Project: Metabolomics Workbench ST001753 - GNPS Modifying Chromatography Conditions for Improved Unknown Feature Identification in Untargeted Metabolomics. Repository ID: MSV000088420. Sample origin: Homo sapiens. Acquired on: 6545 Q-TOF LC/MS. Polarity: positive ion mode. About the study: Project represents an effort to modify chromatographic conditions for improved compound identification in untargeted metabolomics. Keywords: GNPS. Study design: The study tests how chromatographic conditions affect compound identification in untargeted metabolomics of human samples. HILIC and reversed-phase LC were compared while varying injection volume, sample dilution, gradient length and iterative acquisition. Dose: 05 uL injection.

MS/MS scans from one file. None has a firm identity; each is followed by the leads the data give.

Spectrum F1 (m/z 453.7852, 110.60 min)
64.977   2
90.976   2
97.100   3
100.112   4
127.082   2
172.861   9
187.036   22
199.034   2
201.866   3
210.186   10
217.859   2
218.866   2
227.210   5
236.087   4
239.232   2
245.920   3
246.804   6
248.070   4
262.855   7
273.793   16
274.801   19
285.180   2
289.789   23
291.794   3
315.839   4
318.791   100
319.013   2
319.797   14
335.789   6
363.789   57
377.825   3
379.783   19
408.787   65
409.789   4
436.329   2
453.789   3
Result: Likely inorganic or metal-containing ion.

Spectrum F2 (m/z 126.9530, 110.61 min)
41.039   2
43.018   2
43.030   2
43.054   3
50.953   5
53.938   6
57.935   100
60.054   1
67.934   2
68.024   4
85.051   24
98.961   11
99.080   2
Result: Likely inorganic or metal-containing ion.

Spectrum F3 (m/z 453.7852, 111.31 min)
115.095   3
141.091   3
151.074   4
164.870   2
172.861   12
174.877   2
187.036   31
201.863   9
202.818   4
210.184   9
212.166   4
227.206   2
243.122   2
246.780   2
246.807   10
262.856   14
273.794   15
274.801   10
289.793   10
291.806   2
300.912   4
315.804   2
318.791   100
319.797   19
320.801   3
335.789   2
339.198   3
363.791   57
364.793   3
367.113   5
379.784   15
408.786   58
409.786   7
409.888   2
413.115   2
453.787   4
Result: Likely inorganic or metal-containing ion.

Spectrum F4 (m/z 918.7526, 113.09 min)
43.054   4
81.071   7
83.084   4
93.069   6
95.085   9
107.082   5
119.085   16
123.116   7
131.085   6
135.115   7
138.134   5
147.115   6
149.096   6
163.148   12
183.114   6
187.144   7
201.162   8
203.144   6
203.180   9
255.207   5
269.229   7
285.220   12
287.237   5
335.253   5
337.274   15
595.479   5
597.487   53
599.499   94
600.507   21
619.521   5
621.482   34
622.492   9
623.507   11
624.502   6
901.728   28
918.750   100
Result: Composition C59H100NO6+; not identified further.

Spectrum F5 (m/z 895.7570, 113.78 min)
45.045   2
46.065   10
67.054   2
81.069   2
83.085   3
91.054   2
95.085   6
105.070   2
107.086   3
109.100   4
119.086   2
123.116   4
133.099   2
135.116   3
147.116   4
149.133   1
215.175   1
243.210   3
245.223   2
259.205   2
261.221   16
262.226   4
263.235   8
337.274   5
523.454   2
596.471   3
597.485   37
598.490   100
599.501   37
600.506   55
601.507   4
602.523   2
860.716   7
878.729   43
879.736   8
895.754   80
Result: Precursor loses NH3 to 878.729. Small ions: 46.065 C2H8N+. No confident formula. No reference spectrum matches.

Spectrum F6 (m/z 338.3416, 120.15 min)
43.054   34 C3H7+
55.054   31 C4H7+
57.070   100 C4H9+
69.070   65 C5H9+
71.086   45 C5H11+
79.053   20 C6H7+
81.070   61 C6H9+
83.048   9 C5H7O+
83.085   70 C6H11+
84.080   11 C5H10N+
85.101   37 C6H13+
86.096   16 C5H12N+
95.087   55
97.064   30 C6H9O+
97.101   97 C7H13+
100.075   28 C5H10NO+
107.085   13 C8H11+
109.102   15 C8H13+
111.117   29 C8H15+
113.095   10
114.089   17
121.102   25 C9H13+
123.116   16 C9H15+
125.095   9 C8H13O+
128.107   30 C7H14NO+
135.116   19
139.111   11 C9H15O+
149.130   12
151.145   9
153.126   14
163.146   11
189.129   8
191.179   10
303.309   11
321.316   10
338.339   14 C22H44NO+ precursor
Result: Likely formula C22H43NO ([M+H]+, ion C22H44NO+). Likely class: Fatty Acyls.

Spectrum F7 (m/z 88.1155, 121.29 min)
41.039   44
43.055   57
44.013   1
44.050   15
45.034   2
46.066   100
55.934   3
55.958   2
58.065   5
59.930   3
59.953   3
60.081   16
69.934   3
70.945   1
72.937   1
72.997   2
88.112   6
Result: No confident formula. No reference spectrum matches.

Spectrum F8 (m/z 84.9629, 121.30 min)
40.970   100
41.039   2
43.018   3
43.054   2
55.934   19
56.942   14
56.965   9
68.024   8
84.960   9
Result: Likely inorganic or metal-containing ion.

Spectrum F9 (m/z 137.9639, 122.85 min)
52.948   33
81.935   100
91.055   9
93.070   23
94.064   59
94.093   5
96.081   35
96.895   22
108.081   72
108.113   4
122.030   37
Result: No confident formula. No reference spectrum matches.

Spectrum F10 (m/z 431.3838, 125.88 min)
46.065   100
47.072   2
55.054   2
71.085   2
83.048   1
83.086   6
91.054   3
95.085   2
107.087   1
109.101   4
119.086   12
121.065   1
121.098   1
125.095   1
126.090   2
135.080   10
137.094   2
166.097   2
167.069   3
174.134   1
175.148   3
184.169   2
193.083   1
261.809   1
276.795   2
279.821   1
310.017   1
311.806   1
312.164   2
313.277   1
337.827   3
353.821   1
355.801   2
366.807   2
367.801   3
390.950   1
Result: Tentative formulas, best first: C24H51N2O4+ (66% of fragment height). If C24H51N2O4+: main product ions: 135.080 C9H11O+, 119.086 C9H11+, 109.101 C8H13+, 83.086 C6H11+, 46.065 C2H8N+. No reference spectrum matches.

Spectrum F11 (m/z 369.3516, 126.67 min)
57.070   25 C4H9+
67.053   9 C5H7+
69.070   13 C5H9+
71.086   14 C5H11+
81.070   52 C6H9+
83.086   21 C6H11+
85.101   24 C6H13+
95.085   60 C7H11+
97.101   24 C7H13+
107.083   21
109.101   36 C8H13+
119.086   10 C9H11+
121.102   13 C9H13+
123.116   33 C9H15+
133.101   25 C10H13+
135.116   58 C10H15+
137.131   12
147.116   100 C11H15+
148.121   10
149.133   27 C11H17+
161.133   53 C12H17+
173.132   9 C13H17+
175.149   28
176.152   10
189.163   14 C14H21+
193.198   10
201.160   12
203.179   18 C15H23+
215.178   42
229.192   14
233.224   10
243.212   13
247.237   11
257.226   13 C19H29+
259.245   11
369.352   94 C27H45+ precursor
Result: Tentatively 5-beta-cholestan-3-beta,6-beta-diol, CC(C)CCCC(C)C1CCC2C3CC(O)C4CC(O)CCC4(C)C3CCC12C or a related isomer (C27H48O2, [M+H-2H2O]+). Likely class: Steroids and steroid derivatives.
Structure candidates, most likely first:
  Cholesterol, CC(C)CCCC(C)C1CCC2C3CC=C4CC(O)CCC4(C)C3CCC12C as [M+H-H2O]+: 0.30
  5-beta-cholestan-3-beta,6-beta-diol, CC(C)CCCC(C)C1CCC2C3CC(O)C4CC(O)CCC4(C)C3CCC12C as [M+H-2H2O]+: 0.05
  none of these: 0.65

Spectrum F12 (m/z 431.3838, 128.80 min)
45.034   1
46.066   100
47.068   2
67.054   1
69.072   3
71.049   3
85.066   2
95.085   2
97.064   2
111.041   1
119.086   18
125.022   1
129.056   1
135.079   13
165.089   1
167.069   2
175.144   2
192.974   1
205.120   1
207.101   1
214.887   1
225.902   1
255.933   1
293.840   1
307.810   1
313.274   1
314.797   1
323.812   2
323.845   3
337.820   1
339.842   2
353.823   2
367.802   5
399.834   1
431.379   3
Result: Small ions: 119.086 C9H11+, 46.066 C2H8N+. Tentative formulas, best first: C24H51N2O4+ (44% of fragment height). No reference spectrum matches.

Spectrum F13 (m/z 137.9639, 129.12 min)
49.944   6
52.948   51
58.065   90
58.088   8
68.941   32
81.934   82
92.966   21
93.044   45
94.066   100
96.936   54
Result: No confident formula. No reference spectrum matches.

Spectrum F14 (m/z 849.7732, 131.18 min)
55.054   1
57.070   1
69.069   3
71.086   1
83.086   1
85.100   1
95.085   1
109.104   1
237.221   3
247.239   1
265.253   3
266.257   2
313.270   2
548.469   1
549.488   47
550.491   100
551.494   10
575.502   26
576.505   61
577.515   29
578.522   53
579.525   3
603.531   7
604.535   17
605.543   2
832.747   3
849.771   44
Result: Composition C53H102NO6+; not identified further. The selected precursor is its M+1 isotope peak.

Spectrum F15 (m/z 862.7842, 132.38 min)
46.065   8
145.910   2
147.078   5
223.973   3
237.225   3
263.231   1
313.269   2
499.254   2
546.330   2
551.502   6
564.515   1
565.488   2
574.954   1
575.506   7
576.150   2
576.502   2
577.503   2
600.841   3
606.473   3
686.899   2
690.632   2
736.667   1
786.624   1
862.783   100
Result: Best ion formula, uncertain: C54H104NO6+.

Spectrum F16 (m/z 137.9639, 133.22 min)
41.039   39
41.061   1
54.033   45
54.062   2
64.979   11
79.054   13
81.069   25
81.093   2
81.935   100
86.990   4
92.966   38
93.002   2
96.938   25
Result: No confident formula. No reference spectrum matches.
